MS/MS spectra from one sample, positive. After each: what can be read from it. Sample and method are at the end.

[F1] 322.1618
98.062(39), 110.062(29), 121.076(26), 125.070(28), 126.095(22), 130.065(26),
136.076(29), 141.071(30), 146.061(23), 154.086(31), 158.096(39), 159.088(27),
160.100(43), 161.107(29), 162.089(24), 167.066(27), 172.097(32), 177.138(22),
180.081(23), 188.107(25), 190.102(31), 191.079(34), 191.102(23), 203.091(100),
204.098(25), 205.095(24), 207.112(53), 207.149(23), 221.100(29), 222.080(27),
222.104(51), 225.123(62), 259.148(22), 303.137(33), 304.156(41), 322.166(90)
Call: Low-mass fragments fit 172.097 C8H14NO3+, 158.096 C11H12N+, 141.071 C11H9+, 136.076 C8H10NO+, 130.065 C9H8N+, 121.076 C7H9N2+. Eluted at 84 s.

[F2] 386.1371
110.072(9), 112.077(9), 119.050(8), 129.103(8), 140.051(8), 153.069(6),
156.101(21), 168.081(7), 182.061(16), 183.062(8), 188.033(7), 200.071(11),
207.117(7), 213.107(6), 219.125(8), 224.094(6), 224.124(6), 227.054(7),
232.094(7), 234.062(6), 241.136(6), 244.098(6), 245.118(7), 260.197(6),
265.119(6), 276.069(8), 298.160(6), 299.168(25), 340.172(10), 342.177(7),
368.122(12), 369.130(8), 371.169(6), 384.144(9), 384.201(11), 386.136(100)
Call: Neutral losses: C2H8NO4P to 245.118. Low-mass fragments fit 129.103 C6H13N2O+. Eluted at 86 s.

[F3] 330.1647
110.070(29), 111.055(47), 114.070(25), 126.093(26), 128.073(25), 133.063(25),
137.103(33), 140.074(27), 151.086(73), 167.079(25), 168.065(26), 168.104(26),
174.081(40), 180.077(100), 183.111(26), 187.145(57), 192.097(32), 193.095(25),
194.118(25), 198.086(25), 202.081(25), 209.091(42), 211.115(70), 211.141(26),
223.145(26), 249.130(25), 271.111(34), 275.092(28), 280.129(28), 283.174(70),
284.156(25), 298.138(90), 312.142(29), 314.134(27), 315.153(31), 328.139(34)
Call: Ranked ion formulas (unconfirmed): C14H24N3O6+ (score 0.77, explains 64%). If right, neutral C14H23N3O6, [M+H]+. Assuming C14H24N3O6+: main product ions: 314.134 C13H20N3O6+, 298.138 C13H20N3O5+, 280.129 C13H18N3O4+, 223.145 C12H19N2O2+, 209.091 C10H13N2O3+, 202.081 C7H12N3O4+, 198.086 C8H12N3O3+, 194.118 C11H16NO2+, 192.097 C6H14N3O4+, 187.145 C9H19N2O2+, 180.077 C8H10N3O2+, 168.065 C8H10NO3+, 151.086 C8H11N2O+, 111.055 C5H7N2O+, 110.070 C5H8N3+. Eluted at 88 s.

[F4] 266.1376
96.045(13) "C5H6NO+", 103.055(9) "C8H7+", 107.071(7) "C4H11O3+", 108.048(6), 109.075(16), 118.063(7),
119.046(9), 120.081(62) "C8H10N+", 121.086(16), 123.092(9), 132.080(10) "C9H10N+", 134.060(11) "C8H8NO+",
147.049(8), 147.093(9), 148.075(47) "C9H10NO+", 152.071(8) "C8H10NO2+", 160.989(7), 162.018(7),
164.069(7), 166.084(14), 167.081(6), 169.077(6), 170.091(7), 174.118(8),
176.068(9), 176.106(8) "C11H14NO+", 177.064(7), 180.101(100) "C10H14NO2+", 181.102(14), 192.095(6),
203.075(7), 219.150(9), 221.125(9), 222.120(7), 264.159(15), 266.138(26) "C14H20NO4+ precursor"
Call: Tentative composition C14H20NO4+. Eluted at 91 s.

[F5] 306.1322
100.036(21), 101.062(17), 113.111(19), 122.026(41), 125.060(17) "C7H9O2+", 128.065(17),
131.071(17) "C6H11O3+", 140.083(17), 142.085(23), 144.080(17) "C10H10N+", 146.058(18), 148.074(29),
152.070(17), 159.095(20), 160.073(29), 160.094(18), 161.060(17) "C10H9O2+", 161.104(23),
164.071(17) "C9H10NO2+", 180.101(17) "C10H14NO2+", 182.097(24) "C13H12N+", 188.069(100) "C11H10NO2+", 188.099(18), 189.072(18),
193.079(17), 197.133(20) "C15H17+", 203.054(19), 204.098(25), 205.098(22), 206.080(66) "C11H12NO3+",
230.102(18) "C10H16NO5+", 240.140(18), 244.095(18), 244.131(23), 261.087(17), 306.132(82) "C16H20NO5+ precursor"
Call: Tentative composition C16H20NO5+. This scan alone may not settle the call. Eluted at 92 s.

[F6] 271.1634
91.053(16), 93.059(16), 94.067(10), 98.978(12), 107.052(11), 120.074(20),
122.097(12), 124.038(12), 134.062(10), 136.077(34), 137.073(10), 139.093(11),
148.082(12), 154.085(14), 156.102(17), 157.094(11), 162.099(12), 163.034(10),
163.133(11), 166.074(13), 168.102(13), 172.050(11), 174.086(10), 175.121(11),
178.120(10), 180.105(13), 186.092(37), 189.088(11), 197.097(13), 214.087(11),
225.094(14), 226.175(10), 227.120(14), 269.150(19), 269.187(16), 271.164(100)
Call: Low-mass fragments fit 163.133 C8H19O3+, 91.053 C7H7+. Eluted at 92 s.

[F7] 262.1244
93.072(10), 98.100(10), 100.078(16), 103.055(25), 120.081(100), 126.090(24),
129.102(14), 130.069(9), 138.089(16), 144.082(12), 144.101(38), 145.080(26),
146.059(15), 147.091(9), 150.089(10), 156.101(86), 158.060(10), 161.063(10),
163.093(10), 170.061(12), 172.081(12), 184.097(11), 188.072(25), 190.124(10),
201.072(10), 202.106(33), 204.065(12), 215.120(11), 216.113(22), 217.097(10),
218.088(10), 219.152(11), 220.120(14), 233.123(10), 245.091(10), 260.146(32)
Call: Low-mass fragments fit 144.082 C10H10N+, 120.081 C8H10N+. Eluted at 93 s.

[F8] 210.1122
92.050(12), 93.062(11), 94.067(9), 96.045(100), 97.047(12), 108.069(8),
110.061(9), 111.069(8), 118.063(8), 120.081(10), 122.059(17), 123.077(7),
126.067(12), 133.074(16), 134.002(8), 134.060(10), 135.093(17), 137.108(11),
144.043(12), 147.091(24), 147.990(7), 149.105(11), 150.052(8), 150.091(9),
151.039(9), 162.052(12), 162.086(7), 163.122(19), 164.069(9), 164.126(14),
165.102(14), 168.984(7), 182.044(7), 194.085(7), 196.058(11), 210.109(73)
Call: Low-mass fragments fit 147.091 C9H11N2+, 137.108 C8H13N2+, 120.081 C8H10N+, 96.045 C5H6NO+, 92.050 C6H6N+. Ranked ion formulas (unconfirmed): C11H16NO3+ (score 0.23, explains 43%). Eluted at 95 s.

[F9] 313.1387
120.082(15) "C8H10N+", 121.086(16) "C5H13O3+", 129.102(19) "C6H13N2O+", 132.043(16), 148.042(14), 152.068(24),
162.092(36) "C10H12NO+", 164.106(32) "C10H14NO+", 166.097(19), 174.090(17), 180.101(25) "C10H14NO2+", 189.101(17) "C11H13N2O+",
190.086(38) "C11H12NO2+", 191.087(18), 192.100(36), 196.098(16) "C10H14NO3+", 208.096(100) "C11H14NO3+", 208.130(15),
209.097(17), 210.111(15), 212.102(16), 216.096(14), 217.096(22), 218.081(28) "C12H12NO3+",
229.128(17), 234.108(15), 235.107(31) "C12H15N2O3+", 236.092(51) "C12H14NO4+", 249.122(13), 250.106(18) "C13H16NO4+",
254.123(16), 260.091(38) "C14H14NO4+", 278.103(15) "C14H16NO5+", 285.146(13) "C13H21N2O5+", 295.134(13), 311.161(17)
Call: Tentative composition C14H21N2O6+. Eluted at 97 s.

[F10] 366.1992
91.056(5), 119.048(5), 120.080(15) "C8H10N+", 129.102(11) "C6H13N2O+", 130.085(7) "C6H12NO2+", 136.076(100) "C8H10NO+",
137.080(5), 148.064(6), 150.089(5), 156.099(5), 166.085(7), 172.113(6),
190.086(5) "C11H12NO2+", 198.080(5), 201.090(6) "C13H13O2+", 202.125(5), 203.080(5) "C11H11N2O2+", 203.140(14) "C9H19N2O3+",
209.085(7), 218.087(6), 222.112(6) "C12H16NO3+", 223.147(6) "C17H19+", 236.129(5) "C13H18NO3+", 240.143(5),
242.119(7), 246.121(6), 249.158(22) "C14H21N2O2+", 259.109(5), 264.139(5), 265.113(8),
267.135(6) "C13H19N2O4+", 268.133(5) "C17H18NO2+", 325.163(5), 348.151(8), 364.182(5), 366.194(9)
Call: Likely formula C18H27N3O5 ([M+H]+, ion C18H28N3O5+). This scan alone may not settle the call. Eluted at 98 s.

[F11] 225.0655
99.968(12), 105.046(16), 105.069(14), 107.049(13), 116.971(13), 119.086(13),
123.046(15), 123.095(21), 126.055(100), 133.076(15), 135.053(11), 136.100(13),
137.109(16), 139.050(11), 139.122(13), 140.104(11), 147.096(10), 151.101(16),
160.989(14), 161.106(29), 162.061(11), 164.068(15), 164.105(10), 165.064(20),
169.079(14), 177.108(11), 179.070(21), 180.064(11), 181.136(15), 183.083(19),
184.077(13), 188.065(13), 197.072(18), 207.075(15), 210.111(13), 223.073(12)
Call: Composition C13H9N2O2+; not identified further. This ion alone may not settle the call. Much of the strong signal is not assigned to this ion. Eluted at 101 s.

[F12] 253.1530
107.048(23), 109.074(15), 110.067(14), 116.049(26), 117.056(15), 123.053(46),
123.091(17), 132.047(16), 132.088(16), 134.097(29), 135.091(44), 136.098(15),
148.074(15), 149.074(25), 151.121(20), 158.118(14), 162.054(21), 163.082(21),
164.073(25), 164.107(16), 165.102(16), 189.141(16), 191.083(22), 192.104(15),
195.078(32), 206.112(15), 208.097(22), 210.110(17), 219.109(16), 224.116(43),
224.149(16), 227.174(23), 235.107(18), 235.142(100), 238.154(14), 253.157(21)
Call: Neutral losses: H2O to 235.142, C2H7N to 208.097. Low-mass fragments fit 158.118 C8H16NO2+, 123.091 C7H11N2+. Eluted at 107 s.

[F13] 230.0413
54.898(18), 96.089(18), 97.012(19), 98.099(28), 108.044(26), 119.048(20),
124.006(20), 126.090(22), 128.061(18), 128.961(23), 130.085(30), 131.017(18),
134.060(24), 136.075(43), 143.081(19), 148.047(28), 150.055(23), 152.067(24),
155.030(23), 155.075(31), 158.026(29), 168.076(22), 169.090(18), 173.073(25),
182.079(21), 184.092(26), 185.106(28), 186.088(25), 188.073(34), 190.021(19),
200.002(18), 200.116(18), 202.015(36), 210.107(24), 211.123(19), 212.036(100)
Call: Tentative composition C10H9NNaO4+. This ion alone may not settle the call. Much of the strong signal is not assigned to this ion. Eluted at 110 s.

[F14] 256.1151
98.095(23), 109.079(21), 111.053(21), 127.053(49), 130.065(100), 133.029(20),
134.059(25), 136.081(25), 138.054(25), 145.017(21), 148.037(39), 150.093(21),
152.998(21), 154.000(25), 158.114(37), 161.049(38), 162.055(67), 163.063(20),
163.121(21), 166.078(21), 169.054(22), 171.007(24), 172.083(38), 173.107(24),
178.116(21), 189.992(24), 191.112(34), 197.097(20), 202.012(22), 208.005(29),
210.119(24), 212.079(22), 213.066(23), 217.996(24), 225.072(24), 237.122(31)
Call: Low-mass fragments fit 130.065 C9H8N+, 98.095 C6H12N+. Eluted at 115 s.

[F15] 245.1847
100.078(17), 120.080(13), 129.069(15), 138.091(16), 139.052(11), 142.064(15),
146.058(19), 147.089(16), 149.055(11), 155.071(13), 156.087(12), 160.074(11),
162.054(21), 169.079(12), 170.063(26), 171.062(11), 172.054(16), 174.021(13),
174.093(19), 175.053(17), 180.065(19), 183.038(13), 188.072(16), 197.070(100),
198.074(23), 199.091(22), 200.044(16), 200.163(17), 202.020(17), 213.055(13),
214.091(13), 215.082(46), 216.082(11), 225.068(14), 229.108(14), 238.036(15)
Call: Neutral losses: CH3NO to 200.163. Eluted at 118 s.

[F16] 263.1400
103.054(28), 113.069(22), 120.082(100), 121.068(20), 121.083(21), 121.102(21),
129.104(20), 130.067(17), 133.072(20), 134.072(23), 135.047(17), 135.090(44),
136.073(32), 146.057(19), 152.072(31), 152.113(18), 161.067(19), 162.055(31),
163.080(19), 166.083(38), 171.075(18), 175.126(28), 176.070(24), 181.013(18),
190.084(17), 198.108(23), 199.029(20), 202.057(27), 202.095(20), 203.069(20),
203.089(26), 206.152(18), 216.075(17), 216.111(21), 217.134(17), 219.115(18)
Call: Tentative composition C14H19N2O3+. The call may need more than this one scan. Much of the strong signal is not assigned to this ion. Eluted at 125 s.

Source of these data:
Organism: Homo sapiens
Acquired on: maXis
Preparation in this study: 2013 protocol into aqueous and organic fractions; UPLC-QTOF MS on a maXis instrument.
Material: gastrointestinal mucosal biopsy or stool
Method: aqueous extract, maXis
Project: Human dataset
